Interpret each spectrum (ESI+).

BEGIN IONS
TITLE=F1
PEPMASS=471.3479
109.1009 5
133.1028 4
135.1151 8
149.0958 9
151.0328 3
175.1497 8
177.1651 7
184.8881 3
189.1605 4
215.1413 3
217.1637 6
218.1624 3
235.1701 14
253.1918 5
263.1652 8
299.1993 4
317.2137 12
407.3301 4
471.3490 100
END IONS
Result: Tentatively enoxolone, CC1(C(=O)O)CCC2(C)CCC3(C)C(=CC(=O)C4C5(C)CCC(O)C(C)(C)C5CCC43C)C2C1 or a related isomer (C30H46O4, [M+H]+). Likely class: Prenol lipids. Confidence 0.59. RT = 5.2 min.
Chance of each structure for C30H46O4 [M+H]+: enoxolone, CC1(C(=O)O)CCC2(C)CCC3(C)C(=CC(=O)C4C5(C)CCC(O)C(C)(C)C5CCC43C)C2C1: 0.44; Obtusilin, CC1CCC2(C(=O)O)CCC3(C)C(=CC(=O)C4C5(C)CCC(O)C(C)(C)C5CCC43C)C2C1C: 0.11; CC1(C)CCC2(C(=O)O)CCC3(C)C(=CC(=O)C4C5(C)CCC(O)C(C)(C)C5CCC43C)C2C1: 0.08; CC1(C(=O)O)CCC2(C)CCC3(C)C(C(=O)C=C4C5(C)CCC(O)C(C)(C)C5CCC43C)C2C1: 0.06; other: 0.31
Assigned peaks: 109.1009 C8H13+; 133.1028 C10H13+; 175.1497 C13H19+; 177.1651 C13H21+; 235.1701 C15H23O2+; 263.1652 C16H23O3+; 317.2137 C20H29O3+; 471.3490 C30H47O4+ (precursor)

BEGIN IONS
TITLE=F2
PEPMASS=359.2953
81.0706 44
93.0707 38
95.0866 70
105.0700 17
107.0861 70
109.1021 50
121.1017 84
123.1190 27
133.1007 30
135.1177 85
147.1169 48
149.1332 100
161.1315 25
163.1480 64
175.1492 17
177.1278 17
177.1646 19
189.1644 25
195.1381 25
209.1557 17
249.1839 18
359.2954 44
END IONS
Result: Tentatively Lithocholic acid, CC(CCC(=O)O)C1CCC2C3CCC4CC(O)CCC4(C)C3CCC12C (C24H40O3, [M+H-H2O]+). Likely class: Steroids and steroid derivatives. Confidence 0.60. RT = 5.3 min.
Chance of each structure for C24H40O3 [M+H-H2O]+: Lithocholic acid, CC(CCC(=O)O)C1CCC2C3CCC4CC(O)CCC4(C)C3CCC12C: 0.60; CC(CCC(=O)O)C1CCC2C3CCC4CCCC(O)C4(C)C3CCC12C: 0.04; 7alpha-Hydroxy-5beta-cholan-24-oic Acid, CC(CCC(=O)O)C1CCC2C3C(O)CC4CCCCC4(C)C3CCC12C: 0.03; other: 0.33
Assigned peaks: 81.0706 C6H9+; 93.0707 C7H9+; 95.0866 C7H11+; 105.0700 C8H9+; 107.0861 C8H11+; 109.1021 C8H13+; 121.1017 C9H13+; 135.1177 C10H15+; 147.1169 C11H15+; 149.1332 C11H17+; 163.1480 C12H19+; 175.1492 C13H19+; 177.1278 C12H17O+; 177.1646 C13H21+; 189.1644 C14H21+; 195.1381 C12H19O2+; 359.2954 C24H39O2+ (precursor)

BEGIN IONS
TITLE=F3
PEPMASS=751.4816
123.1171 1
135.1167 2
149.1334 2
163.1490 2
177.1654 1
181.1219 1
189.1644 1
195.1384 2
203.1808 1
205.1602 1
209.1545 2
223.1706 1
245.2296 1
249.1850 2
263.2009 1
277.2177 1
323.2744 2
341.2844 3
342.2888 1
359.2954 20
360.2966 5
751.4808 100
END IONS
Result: Fragments with one fitting formula: 163.1490 C12H19+, 149.1334 C11H17+. RT = 5.3 min

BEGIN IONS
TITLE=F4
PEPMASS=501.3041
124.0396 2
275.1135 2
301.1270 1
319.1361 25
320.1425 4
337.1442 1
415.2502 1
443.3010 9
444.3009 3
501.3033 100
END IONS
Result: Ion formula C24H46NaO9+; adduct and structure open. A better scan would help confirm this. RT = 5.4 min

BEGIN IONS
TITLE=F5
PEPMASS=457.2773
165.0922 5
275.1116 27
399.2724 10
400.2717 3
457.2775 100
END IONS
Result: Ion C22H42NaO8+, likely [M+Na]+ of C22H42O8; structure open. A better scan would help confirm this. Confidence 0.70. RT = 5.4 min.
Chance of each structure for C22H42O8 [M+Na]+: CCCCCCCCCCCC(=O)OCCOCCOCCOCCOCC(=O)O: 0.43; other: 0.57
Assigned peaks: 165.0922 C10H13O2+; 275.1116 C10H20NaO7+; 399.2724 C20H40NaO6+; 457.2775 C22H42NaO8+ (precursor)

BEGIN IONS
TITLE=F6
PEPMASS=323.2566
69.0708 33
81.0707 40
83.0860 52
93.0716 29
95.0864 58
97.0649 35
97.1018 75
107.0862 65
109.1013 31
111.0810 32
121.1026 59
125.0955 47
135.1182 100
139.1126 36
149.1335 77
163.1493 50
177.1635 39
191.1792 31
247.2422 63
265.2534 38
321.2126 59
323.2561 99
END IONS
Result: Ion formula probably C18H36NaO3+. Confidence 0.75. RT = 5.6 min.
Chance of each structure for C18H36O3 [M+Na]+: 18-hydroxyoctadecanoic acid, O=C(O)CCCCCCCCCCCCCCCCCO: 0.24; 10(S)-Hydroxyoctadecanoic acid, CCCCCCCCC(O)CCCCCCCCC(=O)O: 0.11; 9-hydroxy-octadecanoate, CCCCCCCCCC(O)CCCCCCCC(=O)O: 0.04; 11-Hydroxystearic acid, CCCCCCCC(O)CCCCCCCCCC(=O)O: 0.04; other: 0.57
Assigned peaks: 69.0708 C5H9+; 81.0707 C6H9+; 83.0860 C6H11+; 95.0864 C7H11+; 97.0649 C6H9O+; 97.1018 C7H13+; 107.0862 C8H11+; 109.1013 C8H13+; 111.0810 C7H11O+; 121.1026 C9H13+; 135.1182 C10H15+; 139.1126 C9H15O+; 149.1335 C11H17+; 163.1493 C12H19+; 247.2422 C18H31+; 265.2534 C18H33O+; 323.2561 C18H36NaO3+ (precursor)

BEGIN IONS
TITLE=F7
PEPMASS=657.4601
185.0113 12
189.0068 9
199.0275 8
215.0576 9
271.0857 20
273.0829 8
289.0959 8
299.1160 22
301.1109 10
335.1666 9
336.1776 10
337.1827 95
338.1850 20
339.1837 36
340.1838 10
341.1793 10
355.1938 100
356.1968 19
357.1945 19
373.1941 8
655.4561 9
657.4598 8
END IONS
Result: Candidate ion formulas, none certain: C35H66N2O7P+ (score 0.09, explains 90%). RT = 5.6 min

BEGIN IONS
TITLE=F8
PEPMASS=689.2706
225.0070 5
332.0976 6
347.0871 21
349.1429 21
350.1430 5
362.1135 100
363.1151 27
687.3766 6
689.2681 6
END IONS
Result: Candidate ion formulas, none certain: C35H42N2NaO11+ (score 0.17, explains 93%). RT = 5.7 min

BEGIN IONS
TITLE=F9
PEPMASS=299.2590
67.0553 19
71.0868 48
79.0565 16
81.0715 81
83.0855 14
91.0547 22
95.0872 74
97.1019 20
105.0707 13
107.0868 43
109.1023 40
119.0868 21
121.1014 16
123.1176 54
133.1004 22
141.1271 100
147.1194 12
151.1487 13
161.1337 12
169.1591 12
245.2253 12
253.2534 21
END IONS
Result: Tentatively 10-Oxooctadecanoic acid, CCCCCCCCC(=O)CCCCCCCCC(=O)O (C18H34O3, [M+H]+). Likely class: Fatty Acyls. Confidence 0.65. RT = 5.8 min.
Chance of each structure for C18H34O3 [M+H]+: 10-Oxooctadecanoic acid, CCCCCCCCC(=O)CCCCCCCCC(=O)O: 0.65; other: 0.35
Assigned peaks: 67.0553 C5H7+; 71.0868 C5H11+; 83.0855 C6H11+; 91.0547 C7H7+; 97.1019 C7H13+; 105.0707 C8H9+; 107.0868 C8H11+; 109.1023 C8H13+; 119.0868 C9H11+; 121.1014 C9H13+; 123.1176 C9H15+; 141.1271 C9H17O+; 151.1487 C11H19+; 161.1337 C12H17+; 169.1591 C11H21O+; 253.2534 C17H33O+

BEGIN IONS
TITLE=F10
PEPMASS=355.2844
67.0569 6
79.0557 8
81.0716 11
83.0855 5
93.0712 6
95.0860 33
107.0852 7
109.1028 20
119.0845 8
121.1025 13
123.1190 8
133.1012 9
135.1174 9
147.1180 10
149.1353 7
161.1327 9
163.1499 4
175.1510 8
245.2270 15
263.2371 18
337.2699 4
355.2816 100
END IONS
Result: Fragments with one fitting formula: 147.1180 C11H15+, 135.1174 C10H15+, 133.1012 C10H13+, 121.1025 C9H13+, 95.0860 C7H11+, 83.0855 C6H11+. RT = 6.1 min

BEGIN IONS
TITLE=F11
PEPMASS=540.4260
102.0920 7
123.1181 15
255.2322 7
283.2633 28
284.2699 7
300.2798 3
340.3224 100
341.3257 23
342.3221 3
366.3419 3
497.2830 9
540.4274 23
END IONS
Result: Ion C31H58NO6+, likely [M+H]+ of C31H57NO6; structure open. Likely class: Fatty Acyls. Confidence 0.81. RT = 6.1 min.
Chance of each structure for C31H57NO6 [M+H]+: CCCCCCCCCCCCCCCC(=O)OCCN1C(C)(C)CC(OC(=O)CCC(=O)O)CC1(C)C (in silico): 0.23; other: 0.77
Assigned peaks: 102.0920 C5H12NO+; 123.1181 C9H15+; 255.2322 C16H31O2+; 283.2633 C18H35O2+; 340.3224 C21H42NO2+; 540.4274 C31H58NO6+ (precursor)

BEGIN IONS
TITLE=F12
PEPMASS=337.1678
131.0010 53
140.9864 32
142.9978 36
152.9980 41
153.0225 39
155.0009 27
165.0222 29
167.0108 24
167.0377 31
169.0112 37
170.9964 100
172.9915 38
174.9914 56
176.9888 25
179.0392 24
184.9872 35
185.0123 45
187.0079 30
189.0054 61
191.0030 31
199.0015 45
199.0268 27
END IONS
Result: Likely metal adduct ion. Confidence 0.71. RT = 6.6 min

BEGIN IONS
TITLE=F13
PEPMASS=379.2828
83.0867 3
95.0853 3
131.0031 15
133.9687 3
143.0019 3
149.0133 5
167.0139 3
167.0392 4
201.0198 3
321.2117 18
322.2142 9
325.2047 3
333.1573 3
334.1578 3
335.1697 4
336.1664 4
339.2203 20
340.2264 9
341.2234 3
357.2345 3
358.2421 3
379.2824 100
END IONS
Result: Ion formula C21H40NaO4+; adduct and structure open. Another ion of the same compound would help confirm this. RT = 6.6 min

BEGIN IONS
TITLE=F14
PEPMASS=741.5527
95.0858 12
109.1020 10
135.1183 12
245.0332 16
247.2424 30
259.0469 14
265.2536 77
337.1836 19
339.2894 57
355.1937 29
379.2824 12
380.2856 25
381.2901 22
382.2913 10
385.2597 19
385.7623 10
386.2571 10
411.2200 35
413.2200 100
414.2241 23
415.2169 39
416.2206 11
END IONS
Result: Fragments with one fitting formula: 109.1020 C8H13+, 95.0858 C7H11+. RT = 6.6 min

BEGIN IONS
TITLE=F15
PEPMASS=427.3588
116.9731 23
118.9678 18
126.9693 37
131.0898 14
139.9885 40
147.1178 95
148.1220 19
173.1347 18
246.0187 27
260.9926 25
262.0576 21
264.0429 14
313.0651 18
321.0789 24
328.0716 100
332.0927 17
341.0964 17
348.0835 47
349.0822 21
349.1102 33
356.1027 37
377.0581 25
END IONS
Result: Ion formula C29H47O2+; adduct and structure open. A better scan would help confirm this. Some main peaks are unassigned, so the spectrum may be mixed. RT = 6.8 min
